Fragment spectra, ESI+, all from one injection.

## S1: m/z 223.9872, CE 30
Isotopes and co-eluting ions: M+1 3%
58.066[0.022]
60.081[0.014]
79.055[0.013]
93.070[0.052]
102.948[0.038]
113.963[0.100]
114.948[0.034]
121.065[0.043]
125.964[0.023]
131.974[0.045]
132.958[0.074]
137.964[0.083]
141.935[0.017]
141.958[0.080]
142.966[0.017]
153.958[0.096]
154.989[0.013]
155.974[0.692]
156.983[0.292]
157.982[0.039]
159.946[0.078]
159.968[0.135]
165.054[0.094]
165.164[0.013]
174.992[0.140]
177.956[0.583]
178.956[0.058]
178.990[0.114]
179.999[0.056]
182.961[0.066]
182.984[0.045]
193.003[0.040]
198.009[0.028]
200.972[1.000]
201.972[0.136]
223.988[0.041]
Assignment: Reads as inorganic or metal-containing ion. tR 12.7 min.

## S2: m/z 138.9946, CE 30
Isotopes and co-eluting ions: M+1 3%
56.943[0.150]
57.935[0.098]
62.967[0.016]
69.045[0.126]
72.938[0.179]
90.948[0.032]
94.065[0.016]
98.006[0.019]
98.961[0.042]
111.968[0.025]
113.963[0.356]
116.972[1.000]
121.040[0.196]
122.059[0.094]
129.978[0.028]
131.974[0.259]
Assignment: Reads as inorganic or metal-containing ion. tR 12.7 min.

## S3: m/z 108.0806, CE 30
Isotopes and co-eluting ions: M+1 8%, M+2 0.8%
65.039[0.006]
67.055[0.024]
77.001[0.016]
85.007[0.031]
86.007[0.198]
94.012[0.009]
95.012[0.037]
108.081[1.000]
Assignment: Ion formula C7H10N+; adduct and structure open. A better scan would help confirm this. tR 12.7 min.

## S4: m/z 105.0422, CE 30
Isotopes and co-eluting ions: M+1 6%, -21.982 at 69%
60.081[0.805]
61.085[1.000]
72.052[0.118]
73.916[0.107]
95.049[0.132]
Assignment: No confident formula. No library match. tR 12.7 min.

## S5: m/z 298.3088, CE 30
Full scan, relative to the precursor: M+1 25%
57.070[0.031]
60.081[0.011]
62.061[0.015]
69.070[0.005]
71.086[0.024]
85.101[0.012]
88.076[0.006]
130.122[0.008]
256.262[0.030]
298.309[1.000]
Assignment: Ion C19H40NO+, likely [M+H]+ of C19H39NO; structure open. tR 12.7 min.
Annotated peaks: 298.309 = precursor; 130.122 = C7H16NO+; 88.076 = C4H10NO+; 85.101 = C6H13+; 71.086 = C5H11+; 69.070 = C5H9+; 62.061 = C2H8NO+; 60.081 = C3H10N+; 57.070 = C4H9+
Structure candidates for C19H39NO [M+H]+, most likely first: 0.07 Hexadecanoic acid propylamide, CCCCCCCCCCCCCCCC(=O)NCCC; 0.03 N-dodecylheptanamide, CCCCCCCCCCCCNC(=O)CCCCCC; 0.90 not listed

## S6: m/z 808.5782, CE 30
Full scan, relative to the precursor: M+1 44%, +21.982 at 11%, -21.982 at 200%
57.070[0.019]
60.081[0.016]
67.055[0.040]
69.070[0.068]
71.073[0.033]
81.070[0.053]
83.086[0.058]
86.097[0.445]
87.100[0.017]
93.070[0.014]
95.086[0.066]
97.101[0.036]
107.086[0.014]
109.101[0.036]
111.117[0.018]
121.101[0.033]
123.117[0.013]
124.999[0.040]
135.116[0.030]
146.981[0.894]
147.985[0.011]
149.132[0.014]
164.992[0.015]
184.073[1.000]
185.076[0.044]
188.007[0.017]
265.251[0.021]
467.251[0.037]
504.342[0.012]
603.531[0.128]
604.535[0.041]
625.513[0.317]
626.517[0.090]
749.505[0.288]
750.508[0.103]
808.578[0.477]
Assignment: Best ion formula, uncertain: C44H84NNaO8P+. tR 12.7 min.
Annotated peaks: 808.578 = precursor; 603.531 = C37H72NaO4+; 146.981 = C2H5NaO4P+; 95.086 = C7H11+; 86.097 = C5H12N+; 83.086 = C6H11+; 81.070 = C6H9+; 69.070 = C5H9+

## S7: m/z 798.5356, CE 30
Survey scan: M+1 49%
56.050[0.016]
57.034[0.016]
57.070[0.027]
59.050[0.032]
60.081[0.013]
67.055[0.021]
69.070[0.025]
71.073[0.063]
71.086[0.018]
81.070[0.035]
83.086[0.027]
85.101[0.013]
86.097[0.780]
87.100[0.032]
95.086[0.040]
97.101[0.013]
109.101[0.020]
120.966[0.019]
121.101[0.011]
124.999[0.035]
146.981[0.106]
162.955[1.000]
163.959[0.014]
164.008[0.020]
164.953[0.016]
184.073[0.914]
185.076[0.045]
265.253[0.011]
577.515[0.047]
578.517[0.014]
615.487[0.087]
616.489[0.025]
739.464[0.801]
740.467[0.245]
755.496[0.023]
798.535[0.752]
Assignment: Mass differences fit C3H9N to 739.464. Small ions: 86.097 C5H12N+. No confident formula. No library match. tR 12.7 min.

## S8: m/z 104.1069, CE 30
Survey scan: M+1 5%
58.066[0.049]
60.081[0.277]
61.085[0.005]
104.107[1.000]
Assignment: [M]+ of C5H14NO, probably Choline, C[N+](C)(C)CCO. A better scan would help confirm this. tR 12.7 min.
Annotated peaks: 104.107 = precursor; 60.081 = C3H10N+ protonated trimethylamine; 58.066 = C3H8N+ dimethyliminium
Structure candidates for C5H14NO [M]+, most likely first: 0.87 Choline, C[N+](C)(C)CCO; 0.13 not listed

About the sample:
Source: Homo sapiens
This injection: material: colorectal cancer cells; method: positive mode, HSS T3 reversed phase; treatment: nicotinamide 10 mM for 6 h, then pyruvate deprivation; genotype: SIRT3 knockdown (shSIRT3); strain: RKO; time: 72 h pyruvate deprivation
Dataset: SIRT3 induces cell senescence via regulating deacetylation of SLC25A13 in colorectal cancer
